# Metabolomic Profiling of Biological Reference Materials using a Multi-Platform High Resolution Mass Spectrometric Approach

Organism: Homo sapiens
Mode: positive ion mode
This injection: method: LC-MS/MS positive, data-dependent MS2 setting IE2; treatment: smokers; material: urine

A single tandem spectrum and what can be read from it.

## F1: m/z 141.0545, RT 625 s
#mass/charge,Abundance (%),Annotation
141.0544,100.0,C7H9O3+ precursor
95.0854,93.1,
81.0334,79.2,C5H5O+ (C2H4O2 lost)
126.0309,78.6,C6H6O3+•
109.0282,73.3,C6H5O2+ (CH4O lost)
127.0388,66.5,C6H7O3+ (CH2 lost)
95.0127,57.7,C5H3O2+ (C2H6O lost)
81.0698,54.1,
100.0243,33.2,
123.0803,30.1,
95.0603,25.3,
85.0284,18.9,C4H5O2+ (C3H4O lost)
67.0543,18.4,C5H7+ (C2H2O3 lost)
118.0348,15.0,
95.0490,14.1,C6H7O+ (CH2O2 lost)
57.0338,12.9,C3H5O+ (C4H4O2 lost)
123.0439,12.7,C7H7O2+ (H2O lost)
97.0646,11.6,C6H9O+ (CO2 lost)
Call: Composition C7H9O3+; not identified further.
